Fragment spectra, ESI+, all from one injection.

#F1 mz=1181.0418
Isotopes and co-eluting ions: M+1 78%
strong (>30%): 601.522 95.086 [C7H11+] 603.533 109.102 [C8H13+] 599.503 883.770 [C56H101NO6+•] 121.102 [C9H13+] 263.238 [C18H31O+] 83.086 [C6H11+]
medium (5-30%): 123.118 [C9H15+] 149.133 [C11H17+] 97.101 [C7H13+] 135.117 [C10H15+] 91.949
-> Tentative composition C75H138NO8+. RT 21.7 min. Energy setting: 27.5.

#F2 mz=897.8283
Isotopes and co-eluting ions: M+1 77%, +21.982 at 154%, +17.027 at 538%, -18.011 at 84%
strong (>30%): 71.086 [C5H11+] 85.101 [C6H13+]
medium (5-30%): 599.502 [C39H67O4+] 95.086 [C7H11+] 91.950 81.070 [C6H9+] 83.086 [C6H11+] 99.117 [C7H15+] 97.102 [C7H13+] 261.223 [C18H29O+] 123.117 [C9H15+] 121.102 [C9H13+] 67.055 [C5H7+] 600.502
-> Tentative composition C59H109O5+. RT 21.7 min. Energy setting: 27.5.

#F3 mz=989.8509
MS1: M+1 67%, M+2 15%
strong (>30%): 989.855 [precursor]
medium (5-30%): 91.951 709.611 623.505 707.599 687.631 81.070 [C6H9+] 601.526 95.086 [C7H11+] 109.984
weak (<5%): 83.086 [C6H11+] 621.489 [C39H66NaO4+] 764.162 251.002
-> Composition C63H114NaO6+; not identified further. Another ion of the same compound would help confirm this. RT 21.7 min. Energy setting: 27.5.

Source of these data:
Organism or sample type: Mus musculus
Mass spectrometer: Thermo Q Exactive Orbitrap
Material: blood plasma
Medium: control diet
Treatment: vehicle
Sample: diet: ctrl; sample source: Plasma; chromatography: Reversed phase; Thermo Acclaim C30 (150 x 2.1mm,3um)
Project: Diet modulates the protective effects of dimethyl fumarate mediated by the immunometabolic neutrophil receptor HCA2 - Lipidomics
